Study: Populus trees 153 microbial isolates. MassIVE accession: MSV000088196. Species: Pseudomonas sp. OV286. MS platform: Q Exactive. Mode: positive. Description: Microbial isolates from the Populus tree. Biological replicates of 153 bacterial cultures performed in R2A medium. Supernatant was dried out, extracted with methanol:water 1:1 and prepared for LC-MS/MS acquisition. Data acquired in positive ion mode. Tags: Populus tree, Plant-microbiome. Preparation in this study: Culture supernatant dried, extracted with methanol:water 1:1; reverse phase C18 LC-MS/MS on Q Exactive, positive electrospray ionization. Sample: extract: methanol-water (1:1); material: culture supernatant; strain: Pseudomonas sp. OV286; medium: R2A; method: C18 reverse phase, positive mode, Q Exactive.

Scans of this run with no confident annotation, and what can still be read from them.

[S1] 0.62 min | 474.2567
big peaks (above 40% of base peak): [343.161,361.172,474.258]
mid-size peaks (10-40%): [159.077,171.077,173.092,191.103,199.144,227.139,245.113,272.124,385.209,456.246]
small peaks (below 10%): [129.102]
Ion C20H36N5O8+, likely [M+H]+ of C20H35N5O8; structure open.
Annotated peaks: m/z 159.077 C6H11N2O3+ | m/z 171.077 C7H11N2O3+ | m/z 173.092 C7H13N2O3+ | m/z 191.103 C7H15N2O4+ | m/z 199.144 C10H19N2O2+ | m/z 227.139 C11H19N2O3+ | m/z 245.113 C10H17N2O5+ | m/z 272.124 C11H18N3O5+ | m/z 343.161 C14H23N4O6+ (loss of C6H13NO2) | m/z 361.172 C14H25N4O7+ (loss of C6H11NO) | m/z 385.209 C17H29N4O6+ (loss of C3H7NO2) | m/z 456.246 C20H34N5O7+ (loss of H2O) | m/z 474.258 C20H36N5O8+ (precursor)

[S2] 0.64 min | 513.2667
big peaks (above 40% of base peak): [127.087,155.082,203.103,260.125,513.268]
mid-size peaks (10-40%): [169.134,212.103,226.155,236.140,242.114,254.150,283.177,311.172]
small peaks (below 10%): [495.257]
[M+H]+ of C22H36N6O8; probably CC(C)C(NC(=O)C1CCCN1C(=O)CN)C(=O)NCC(=O)N1CCCC1C(=O)NC(CO)C(=O)O or a near isomer. Likely class: Polypeptides.
Annotated peaks: m/z 127.087 C6H11N2O+ | m/z 155.082 C7H11N2O2+ | m/z 169.134 C9H17N2O+ | m/z 203.103 C8H15N2O4+ | m/z 212.103 C9H14N3O3+ | m/z 226.155 C11H20N3O2+ | m/z 236.140 C12H18N3O2+ | m/z 242.114 C10H16N3O4+ | m/z 254.150 C12H20N3O3+ | m/z 260.125 C10H18N3O5+ | m/z 283.177 C13H23N4O3+ | m/z 311.172 C14H23N4O4+ | m/z 495.257 C22H35N6O7+ (loss of H2O) | m/z 513.268 C22H37N6O8+ (precursor)
Candidates for C22H36N6O8 [M+H]+, with the chance of each: CC(C)C(NC(=O)C1CCCN1C(=O)CN)C(=O)NCC(=O)N1CCCC1C(=O)NC(CO)C(=O)O: 0.71 | none of these: 0.29

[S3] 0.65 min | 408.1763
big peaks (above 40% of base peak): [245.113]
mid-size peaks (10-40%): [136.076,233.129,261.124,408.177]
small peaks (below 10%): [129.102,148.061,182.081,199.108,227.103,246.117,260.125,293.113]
[M+H]+ of C19H25N3O7; a weak lead is Tyr-Pro-Glu, NC(Cc1ccc(O)cc1)C(=O)N1CCCC1C(=O)NC(CCC(=O)O)C(=O)O or something close to it.
Annotated peaks: m/z 136.076 C8H10NO+ | m/z 199.108 C9H15N2O3+ | m/z 227.103 C10H15N2O4+ (loss of C9H11NO3) | m/z 233.129 C13H17N2O2+ (loss of C6H9NO5) | m/z 245.113 C10H17N2O5+ (loss of C9H9NO2) | m/z 261.124 C14H17N2O3+ (loss of C5H9NO4) | m/z 408.177 C19H26N3O7+ (precursor)
Candidates for C19H25N3O7 [M+H]+, with the chance of each: Tyr-Pro-Glu, NC(Cc1ccc(O)cc1)C(=O)N1CCCC1C(=O)NC(CCC(=O)O)C(=O)O: 0.34 | none of these: 0.66

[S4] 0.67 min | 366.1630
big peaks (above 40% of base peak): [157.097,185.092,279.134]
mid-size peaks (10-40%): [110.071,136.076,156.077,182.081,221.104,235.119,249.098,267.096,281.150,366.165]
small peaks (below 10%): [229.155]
[M+Na]+ of C15H25N3O6; a weak lead is Pro-Glu-Val, CC(C)C(NC(=O)C(CCC(=O)O)NC(=O)C1CCCN1)C(=O)O or something close to it.
Annotated peaks: m/z 110.071 C5H8N3+ | m/z 136.076 C8H10NO+ | m/z 156.077 C6H10N3O2+ | m/z 157.097 C7H13N2O2+ | m/z 182.081 C9H12NO3+ (loss of C6H13N2NaO3) | m/z 185.092 C8H13N2O3+ (loss of C7H12NNaO3) | m/z 229.155 C11H21N2O3+ (loss of C4H4NNaO3) | m/z 267.096 C10H16N2NaO5+ (loss of C5H9NO) | m/z 279.134 C14H19N2O4+ (loss of CH6NNaO2) | m/z 281.150 C14H21N2O4+ (loss of CH4NNaO2) | m/z 366.165 C15H25N3NaO6+ (precursor)
Candidates for C15H25N3O6 [M+Na]+, with the chance of each: Pro-Glu-Val, CC(C)C(NC(=O)C(CCC(=O)O)NC(=O)C1CCCN1)C(=O)O: 0.26 | none of these: 0.74

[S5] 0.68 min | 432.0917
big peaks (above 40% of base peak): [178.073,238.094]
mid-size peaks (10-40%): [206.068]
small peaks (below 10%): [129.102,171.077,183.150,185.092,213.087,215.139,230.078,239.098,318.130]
Tentative composition C14H19N5O9P+.
Annotated peaks: m/z 178.073 C7H8N5O+ | m/z 206.068 C8H8N5O2+ | m/z 238.094 C9H12N5O3+ (loss of C5H7O6P)
Candidates for C14H18N5O9P [M+H]+, with the chance of each: COC(=O)C(C)Nc1nc2c(ncn2C2OC3COP(=O)(O)OC3C2O)c(=O)[nH]1 (in silico): 0.12 | none of these: 0.88

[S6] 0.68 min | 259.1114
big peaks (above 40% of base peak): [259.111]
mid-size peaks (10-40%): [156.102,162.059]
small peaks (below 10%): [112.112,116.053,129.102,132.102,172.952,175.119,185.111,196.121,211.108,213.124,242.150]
Precursor loses CH4S to 211.108, C2H2O3 to 185.111. By mass alone: 156.102 C8H14NO2+, 132.102 C6H14NO2+, 112.112 C7H14N+. Ranked ion formulas (unconfirmed): C11H19N2O3S+ (69% of fragment height).

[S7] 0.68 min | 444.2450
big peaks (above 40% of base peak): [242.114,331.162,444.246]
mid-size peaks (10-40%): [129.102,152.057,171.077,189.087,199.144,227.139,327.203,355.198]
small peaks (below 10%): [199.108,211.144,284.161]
Tentative composition C19H34N5O7+.
Annotated peaks: m/z 152.057 C5H6N5O+ | m/z 171.077 C7H11N2O3+ | m/z 189.087 C7H13N2O4+ | m/z 199.108 C9H15N2O3+ | m/z 199.144 C10H19N2O2+ | m/z 211.144 C11H19N2O2+ | m/z 227.139 C11H19N2O3+ | m/z 242.114 C10H16N3O4+ | m/z 284.161 C13H22N3O4+ (loss of C6H12N2O3) | m/z 327.203 C15H27N4O4+ (loss of C4H7NO3) | m/z 331.162 C13H23N4O6+ (loss of C6H11NO) | m/z 355.198 C16H27N4O5+ (loss of C3H7NO2) | m/z 444.246 C19H34N5O7+ (precursor)

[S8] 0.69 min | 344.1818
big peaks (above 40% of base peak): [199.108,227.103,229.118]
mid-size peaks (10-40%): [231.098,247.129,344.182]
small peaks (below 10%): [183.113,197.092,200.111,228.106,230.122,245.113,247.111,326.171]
[M+H]+ of C15H25N3O6; a weak lead is Pro-Glu-Val, CC(C)C(NC(=O)C(CCC(=O)O)NC(=O)C1CCCN1)C(=O)O or something close to it. Likely class: Carboxylic acids and derivatives.
Annotated peaks: m/z 183.113 C9H15N2O2+ (loss of C6H11NO4) | m/z 197.092 C9H13N2O3+ (loss of C6H13NO3) | m/z 199.108 C9H15N2O3+ (loss of C6H11NO3) | m/z 227.103 C10H15N2O4+ (loss of C5H11NO2) | m/z 229.118 C10H17N2O4+ (loss of C5H9NO2) | m/z 231.098 C9H15N2O5+ (loss of C6H11NO) | m/z 245.113 C10H17N2O5+ (loss of C5H9NO) | m/z 247.129 C10H19N2O5+ (loss of C5H7NO) | m/z 326.171 C15H24N3O5+ (loss of H2O) | m/z 344.182 C15H26N3O6+ (precursor)
Candidates for C15H25N3O6 [M+H]+, with the chance of each: Pro-Glu-Val, CC(C)C(NC(=O)C(CCC(=O)O)NC(=O)C1CCCN1)C(=O)O: 0.62 | none of these: 0.38

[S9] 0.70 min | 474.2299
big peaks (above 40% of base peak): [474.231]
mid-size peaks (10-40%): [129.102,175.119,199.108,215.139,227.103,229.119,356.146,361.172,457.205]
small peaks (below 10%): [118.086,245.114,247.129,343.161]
Precursor loses NH3 to 457.205. By mass alone: 118.086 C5H12NO2+.

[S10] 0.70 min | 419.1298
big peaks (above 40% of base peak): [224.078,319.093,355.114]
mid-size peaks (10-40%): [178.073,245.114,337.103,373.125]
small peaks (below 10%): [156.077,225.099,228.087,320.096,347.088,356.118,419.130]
Ion C16H23N2O11+, likely [M+H]+ of C16H22N2O11; structure open.
Annotated peaks: m/z 228.087 C10H14NO5+ (loss of C6H9NO6) | m/z 245.114 C10H17N2O5+ (loss of C6H6O6) | m/z 319.093 C15H15N2O6+ (loss of CH8O5) | m/z 337.103 C15H17N2O7+ (loss of CH6O4) | m/z 347.088 C16H15N2O7+ (loss of H8O4) | m/z 355.114 C15H19N2O8+ (loss of CH2O2 + H2O) | m/z 373.125 C15H21N2O9+ (loss of CH2O2) | m/z 419.130 C16H23N2O11+ (precursor)

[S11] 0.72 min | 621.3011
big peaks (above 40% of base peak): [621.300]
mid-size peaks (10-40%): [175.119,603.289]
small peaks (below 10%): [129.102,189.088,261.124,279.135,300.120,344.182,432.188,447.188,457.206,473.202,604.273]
Ion C27H41N8O9+, likely [M+H]+ of C27H40N8O9; structure open.
Annotated peaks: m/z 175.119 C6H15N4O2+ | m/z 261.124 C14H17N2O3+ | m/z 432.188 C20H26N5O6+ (loss of C7H15N3O3) | m/z 447.188 C21H27N4O7+ (loss of C6H14N4O2) | m/z 457.206 C18H29N6O8+ (loss of C9H12N2O) | m/z 603.289 C27H39N8O8+ (loss of H2O) | m/z 604.273 C27H38N7O9+ (loss of NH3) | m/z 621.300 C27H41N8O9+ (precursor)

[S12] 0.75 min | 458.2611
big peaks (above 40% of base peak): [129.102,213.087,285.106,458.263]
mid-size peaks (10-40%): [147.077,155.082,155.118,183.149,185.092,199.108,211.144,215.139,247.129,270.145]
Tentative composition C20H36N5O7+.
Annotated peaks: m/z 147.077 C5H11N2O3+ | m/z 155.082 C7H11N2O2+ | m/z 155.118 C8H15N2O+ | m/z 183.149 C10H19N2O+ | m/z 185.092 C8H13N2O3+ | m/z 199.108 C9H15N2O3+ | m/z 211.144 C11H19N2O2+ | m/z 213.087 C9H13N2O4+ | m/z 215.139 C10H19N2O3+ | m/z 247.129 C10H19N2O5+ | m/z 270.145 C12H20N3O4+ (loss of C8H16N2O3) | m/z 285.106 C10H15N5O5+• | m/z 458.263 C20H36N5O7+ (precursor)

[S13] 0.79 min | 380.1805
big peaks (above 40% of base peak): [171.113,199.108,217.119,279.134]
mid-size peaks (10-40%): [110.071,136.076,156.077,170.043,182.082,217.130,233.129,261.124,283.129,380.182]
Tentative composition C18H26N3O6+. Possibly formed in the source.
Annotated peaks: m/z 110.071 C5H8N3+ | m/z 136.076 C8H10NO+ | m/z 156.077 C6H10N3O2+ | m/z 171.113 C8H15N2O2+ | m/z 182.082 C9H12NO3+ (loss of C9H14N2O3) | m/z 199.108 C9H15N2O3+ (loss of C9H11NO3) | m/z 217.119 C9H17N2O4+ (loss of C9H9NO2) | m/z 233.129 C13H17N2O2+ (loss of C5H9NO4) | m/z 261.124 C14H17N2O3+ (loss of C4H9NO3) | m/z 279.134 C14H19N2O4+ (loss of C4H7NO2) | m/z 283.129 C13H19N2O5+ (loss of C5H7NO) | m/z 380.182 C18H26N3O6+ (precursor)

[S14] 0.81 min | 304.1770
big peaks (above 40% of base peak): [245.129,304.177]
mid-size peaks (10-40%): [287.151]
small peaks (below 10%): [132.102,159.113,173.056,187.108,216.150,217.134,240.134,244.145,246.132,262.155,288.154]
[M+H]+ of C15H21N5O2; probably N=C(N)NCCCC1NC(=O)C(Cc2ccccc2)NC1=O or a near isomer. Likely class: Carboxylic acids and derivatives.
Annotated peaks: m/z 159.113 C7H15N2O2+ (loss of C8H7N3) | m/z 217.134 C13H17N2O+ (loss of C2H5N3O) | m/z 244.145 C14H18N3O+ (loss of CH4N2O) | m/z 245.129 C14H17N2O2+ (loss of CH5N3) | m/z 287.151 C15H19N4O2+ (loss of NH3) | m/z 304.177 C15H22N5O2+ (precursor)
Candidates for C15H21N5O2 [M+H]+, with the chance of each: N=C(N)NCCCC1NC(=O)C(Cc2ccccc2)NC1=O: 0.73 | none of these: 0.27

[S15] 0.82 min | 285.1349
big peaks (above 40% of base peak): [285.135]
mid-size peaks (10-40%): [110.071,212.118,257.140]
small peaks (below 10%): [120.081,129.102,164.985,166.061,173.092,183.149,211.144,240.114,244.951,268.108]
[M+H]+ of C15H16N4O2; a weak lead is CYCLO(-HIS-PHE), O=C1NC(Cc2cnc[nH]2)C(=O)NC1Cc1ccccc1 or something close to it. Likely class: Carboxylic acids and derivatives.
Annotated peaks: m/z 110.071 C5H8N3+ (loss of C10H9NO2) | m/z 166.061 C7H8N3O2+ (loss of C8H9N) | m/z 212.118 C13H14N3+ (loss of C2H3NO2) | m/z 240.114 C14H14N3O+ (loss of CH3NO) | m/z 257.140 C14H17N4O+ (loss of CO) | m/z 268.108 C15H14N3O2+ (loss of NH3) | m/z 285.135 C15H17N4O2+ (precursor)
Candidates, with the chance of each: CYCLO(-HIS-PHE), O=C1NC(Cc2cnc[nH]2)C(=O)NC1Cc1ccccc1 as [M+H]+: 0.64 | Phe-his, NC(Cc1ccccc1)C(=O)NC(Cc1cnc[nH]1)C(=O)O as [M+H-H2O]+: 0.07 | none of these: 0.29

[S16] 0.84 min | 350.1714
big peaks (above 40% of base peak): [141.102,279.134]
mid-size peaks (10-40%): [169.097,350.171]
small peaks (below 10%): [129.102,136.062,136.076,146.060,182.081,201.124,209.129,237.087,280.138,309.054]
Ion C17H24N3O5+, likely [M+H]+ of C17H23N3O5; structure open. A better scan would help confirm this.
Annotated peaks: m/z 136.076 C8H10NO+ | m/z 141.102 C7H13N2O+ | m/z 146.060 C9H8NO+ | m/z 169.097 C8H13N2O2+ (loss of C9H11NO3) | m/z 182.081 C9H12NO3+ (loss of C8H12N2O2) | m/z 201.124 C9H17N2O3+ (loss of C8H7NO2) | m/z 209.129 C11H17N2O2+ (loss of C6H7NO3) | m/z 237.087 C11H13N2O4+ (loss of C6H11NO) | m/z 279.134 C14H19N2O4+ (loss of C3H5NO) | m/z 350.171 C17H24N3O5+ (precursor)
Candidates for C17H23N3O5 [M+H]+, with the chance of each: Ala-Tyr-Pro, CC(N)C(=O)NC(Cc1ccc(O)cc1)C(=O)N1CCCC1C(=O)O: 0.51 | none of these: 0.49

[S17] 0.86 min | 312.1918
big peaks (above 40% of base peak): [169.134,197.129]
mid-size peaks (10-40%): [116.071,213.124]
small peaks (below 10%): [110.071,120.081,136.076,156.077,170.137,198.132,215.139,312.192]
[M+H]+ of C15H25N3O4; a weak lead is Pro-Val-Pro, CC(C)C(NC(=O)C1CCCN1)C(=O)N1CCCC1C(=O)O or something close to it. Likely class: Carboxylic acids and derivatives.
Annotated peaks: m/z 110.071 C5H8N3+ | m/z 116.071 C5H10NO2+ (loss of C10H16N2O2) | m/z 156.077 C6H10N3O2+ (loss of C9H16O2) | m/z 169.134 C9H17N2O+ (loss of C6H9NO3) | m/z 197.129 C10H17N2O2+ (loss of C5H9NO2) | m/z 213.124 C10H17N2O3+ (loss of C5H9NO) | m/z 312.192 C15H26N3O4+ (precursor)
Candidates for C15H25N3O4 [M+H]+, with the chance of each: Pro-Val-Pro, CC(C)C(NC(=O)C1CCCN1)C(=O)N1CCCC1C(=O)O: 0.42 | Val-pro-pro, CC(C)C(N)C(=O)N1CCCC1C(=O)N1CCCC1C(=O)O: 0.11 | none of these: 0.47

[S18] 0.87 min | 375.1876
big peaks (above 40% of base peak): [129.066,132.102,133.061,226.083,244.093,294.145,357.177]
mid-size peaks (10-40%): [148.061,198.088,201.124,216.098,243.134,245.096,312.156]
[M+H]+ of C15H26N4O7; a weak lead is Glu-Asn-Ile, CCC(C)C(NC(=O)C(CC(N)=O)NC(=O)C(N)CCC(=O)O)C(=O)O or something close to it.
Annotated peaks: m/z 129.066 C5H9N2O2+ | m/z 132.102 C6H14NO2+ | m/z 133.061 C4H9N2O3+ | m/z 148.061 C5H10NO4+ | m/z 198.088 C8H12N3O3+ (loss of C7H15NO4) | m/z 201.124 C9H17N2O3+ (loss of C6H10N2O4) | m/z 216.098 C8H14N3O4+ (loss of C7H13NO3) | m/z 226.083 C9H12N3O4+ (loss of C6H15NO3) | m/z 243.134 C11H19N2O4+ (loss of C4H8N2O3) | m/z 244.093 C9H14N3O5+ (loss of C6H13NO2) | m/z 294.145 C14H20N3O4+ (loss of CH7NO3) | m/z 312.156 C14H22N3O5+ (loss of CH5NO2) | m/z 357.177 C15H25N4O6+ (loss of H2O)

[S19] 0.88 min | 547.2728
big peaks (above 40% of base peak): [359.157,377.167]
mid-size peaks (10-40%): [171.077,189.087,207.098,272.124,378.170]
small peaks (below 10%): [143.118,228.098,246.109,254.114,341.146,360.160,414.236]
Ion C22H39N6O10+, likely [M+H]+ of C22H38N6O10; structure open.
Annotated peaks: m/z 143.118 C7H15N2O+ | m/z 171.077 C7H11N2O3+ | m/z 189.087 C7H13N2O4+ | m/z 207.098 C7H15N2O5+ | m/z 228.098 C9H14N3O4+ | m/z 246.109 C9H16N3O5+ | m/z 272.124 C11H18N3O5+ | m/z 341.146 C14H21N4O6+ | m/z 359.157 C14H23N4O7+ (loss of C8H16N2O3) | m/z 377.167 C14H25N4O8+ (loss of C8H14N2O2) | m/z 414.236 C18H32N5O6+ (loss of C4H7NO4)

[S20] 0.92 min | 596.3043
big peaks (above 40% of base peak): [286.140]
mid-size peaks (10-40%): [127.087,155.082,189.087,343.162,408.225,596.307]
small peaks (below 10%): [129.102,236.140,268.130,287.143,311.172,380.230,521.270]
Ion C26H42N7O9+, likely [M+H]+ of C26H41N7O9; structure open. Likely class: Polypeptides.
Annotated peaks: m/z 127.087 C6H11N2O+ | m/z 155.082 C7H11N2O2+ | m/z 189.087 C7H13N2O4+ | m/z 236.140 C12H18N3O2+ | m/z 268.130 C12H18N3O4+ | m/z 286.140 C12H20N3O5+ | m/z 311.172 C14H23N4O4+ | m/z 343.162 C14H23N4O6+ | m/z 380.230 C18H30N5O4+ | m/z 408.225 C19H30N5O5+ (loss of C7H12N2O4) | m/z 596.307 C26H42N7O9+ (precursor)
Candidates for C26H41N7O9 [M+H]+, with the chance of each: CC(C)C(NC(=O)C1CCCN1C(=O)CN)C(=O)NCC(=O)N1CCCC1C(=O)N1CC(O)CC1C(=O)NCC(=O)O (in silico): 0.13 | none of these: 0.87

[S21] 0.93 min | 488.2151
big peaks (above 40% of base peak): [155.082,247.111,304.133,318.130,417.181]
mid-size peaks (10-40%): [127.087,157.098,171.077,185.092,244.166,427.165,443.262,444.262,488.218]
By mass alone: 171.077 C7H11N2O3+, 157.098 C7H13N2O2+, 155.082 C7H11N2O2+, 127.087 C6H11N2O+. Ranked ion formulas (unconfirmed): C23H30N5O7+ (85% of fragment height).

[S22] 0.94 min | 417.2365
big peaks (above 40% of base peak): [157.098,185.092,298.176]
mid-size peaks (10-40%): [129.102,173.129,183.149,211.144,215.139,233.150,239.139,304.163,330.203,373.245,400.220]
Tentative composition C18H33N4O7+. A better scan would help confirm this.
Annotated peaks: m/z 157.098 C7H13N2O2+ | m/z 173.129 C8H17N2O2+ | m/z 183.149 C10H19N2O+ | m/z 185.092 C8H13N2O3+ | m/z 211.144 C11H19N2O2+ | m/z 215.139 C10H19N2O3+ | m/z 233.150 C10H21N2O4+ (loss of C8H12N2O3) | m/z 239.139 C12H19N2O3+ (loss of C6H14N2O4) | m/z 298.176 C14H24N3O4+ (loss of C4H9NO3) | m/z 330.203 C15H28N3O5+ (loss of C3H5NO2) | m/z 373.245 C17H33N4O5+ (loss of CO2)

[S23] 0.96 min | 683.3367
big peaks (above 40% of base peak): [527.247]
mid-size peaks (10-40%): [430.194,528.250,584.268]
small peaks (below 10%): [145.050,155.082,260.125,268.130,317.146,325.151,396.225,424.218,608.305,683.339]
Tentative composition C29H47N8O11+.
Annotated peaks: m/z 260.125 C10H18N3O5+ | m/z 430.194 C17H28N5O8+ | m/z 527.247 C22H35N6O9+ (loss of C7H12N2O2) | m/z 584.268 C24H38N7O10+ (loss of C5H9NO) | m/z 683.339 C29H47N8O11+ (precursor)

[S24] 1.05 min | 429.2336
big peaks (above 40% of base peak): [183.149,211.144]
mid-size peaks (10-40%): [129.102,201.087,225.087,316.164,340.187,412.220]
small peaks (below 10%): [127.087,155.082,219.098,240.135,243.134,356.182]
Ion C19H33N4O7+, likely [M+H]+ of C19H32N4O7; structure open.
Annotated peaks: m/z 127.087 C6H11N2O+ | m/z 155.082 C7H11N2O2+ | m/z 183.149 C10H19N2O+ | m/z 201.087 C8H13N2O4+ | m/z 211.144 C11H19N2O2+ | m/z 219.098 C8H15N2O5+ | m/z 225.087 C10H13N2O4+ | m/z 240.135 C11H18N3O3+ (loss of C8H15NO4) | m/z 243.134 C11H19N2O4+ (loss of C8H14N2O3) | m/z 316.164 C14H24N2O6+• | m/z 340.187 C16H26N3O5+ (loss of C3H7NO2) | m/z 356.182 C16H26N3O6+ (loss of C3H7NO)

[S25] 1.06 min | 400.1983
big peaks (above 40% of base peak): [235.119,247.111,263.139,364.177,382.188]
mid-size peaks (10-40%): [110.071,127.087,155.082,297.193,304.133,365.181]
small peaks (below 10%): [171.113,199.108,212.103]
[M+H]+ of C20H25N5O4; a weak lead is NC(Cc1cnc[nH]1)C(=O)N1CCCC1C(=O)NC(Cc1ccccc1)C(=O)O or something close to it. Likely class: Polypeptides.
Annotated peaks: m/z 110.071 C5H8N3+ | m/z 127.087 C6H11N2O+ | m/z 155.082 C7H11N2O2+ | m/z 171.113 C8H15N2O2+ | m/z 199.108 C9H15N2O3+ | m/z 212.103 C9H14N3O3+ (loss of C11H12N2O) | m/z 235.119 C11H15N4O2+ (loss of C9H11NO2) | m/z 263.139 C14H19N2O3+ (loss of C6H7N3O) | m/z 304.133 C18H16N4O+• | m/z 364.177 C20H22N5O2+ (loss of 2 H2O) | m/z 382.188 C20H24N5O3+ (loss of H2O)
Candidates for C20H25N5O4 [M+H]+, with the chance of each: NC(Cc1cnc[nH]1)C(=O)N1CCCC1C(=O)NC(Cc1ccccc1)C(=O)O: 0.60 | none of these: 0.40

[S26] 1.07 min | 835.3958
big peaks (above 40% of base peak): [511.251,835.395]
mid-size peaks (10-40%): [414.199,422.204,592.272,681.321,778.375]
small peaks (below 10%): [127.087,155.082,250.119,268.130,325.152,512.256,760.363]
Ion C36H55N10O13+, likely [M+H]+ of C36H54N10O13; structure open.
Annotated peaks: m/z 127.087 C6H11N2O+ | m/z 155.082 C7H11N2O2+ | m/z 250.119 C12H16N3O3+ | m/z 268.130 C12H18N3O4+ | m/z 760.363 C34H50N9O11+ (loss of C2H5NO2) | m/z 778.375 C34H52N9O12+ (loss of C2H3NO) | m/z 835.395 C36H55N10O13+ (precursor)
Candidates for C36H54N10O13 [M+H]+, with the chance of each: CC(NC(=O)C1CCCN1C(=O)CNC(=O)C1CC(O)CN1C(=O)C1CCCN1C(=O)CNC(=O)C1CC(O)CN1C(=O)C1CCCN1C(=O)CN)C(=O)NCC(=O)O (in silico): 0.17 | none of these: 0.83

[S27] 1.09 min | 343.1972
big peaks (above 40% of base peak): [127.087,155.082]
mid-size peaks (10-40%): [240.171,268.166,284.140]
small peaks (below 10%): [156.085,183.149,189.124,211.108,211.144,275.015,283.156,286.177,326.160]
Precursor loses C2H5NO2 to 268.166. Ranked ion formulas (unconfirmed): C15H27N4O5+ (71% of fragment height). If right, neutral C15H26N4O5, [M+H]+. Assuming C15H27N4O5+: fragments: 286.177 C13H24N3O4+, 268.166 C13H22N3O3+, 240.171 C12H22N3O2+, 211.108 C10H15N2O3+, 189.124 C8H17N2O3+, 155.082 C7H11N2O2+, 127.087 C6H11N2O+.

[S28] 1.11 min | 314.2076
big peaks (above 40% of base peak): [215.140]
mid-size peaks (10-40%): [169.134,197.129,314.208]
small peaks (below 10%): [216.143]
[M+H]+ of C15H27N3O4; probably Val-Pro-Val, CC(C)C(N)C(=O)N1CCCC1C(=O)NC(C(=O)O)C(C)C or a near isomer.
Annotated peaks: m/z 169.134 C9H17N2O+ (loss of C6H11NO3) | m/z 197.129 C10H17N2O2+ (loss of C5H11NO2) | m/z 215.140 C10H19N2O3+ (loss of C5H9NO) | m/z 314.208 C15H28N3O4+ (precursor)
Candidates for C15H27N3O4 [M+H]+, with the chance of each: Val-Pro-Val, CC(C)C(N)C(=O)N1CCCC1C(=O)NC(C(=O)O)C(C)C: 0.71 | none of these: 0.29

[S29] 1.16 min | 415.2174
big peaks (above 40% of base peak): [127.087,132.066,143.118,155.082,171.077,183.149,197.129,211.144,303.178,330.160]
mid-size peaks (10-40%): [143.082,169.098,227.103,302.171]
Ion C18H31N4O7+, likely [M+H]+ of C18H30N4O7; structure open. A better scan would help confirm this.
Annotated peaks: m/z 127.087 C6H11N2O+ | m/z 132.066 C5H10NO3+ | m/z 143.082 C6H11N2O2+ | m/z 143.118 C7H15N2O+ | m/z 155.082 C7H11N2O2+ | m/z 169.098 C8H13N2O2+ | m/z 171.077 C7H11N2O3+ | m/z 183.149 C10H19N2O+ | m/z 197.129 C10H17N2O2+ | m/z 211.144 C11H19N2O2+ | m/z 227.103 C10H15N2O4+ (loss of C8H16N2O3) | m/z 302.171 C13H24N3O5+ (loss of C5H7NO2)
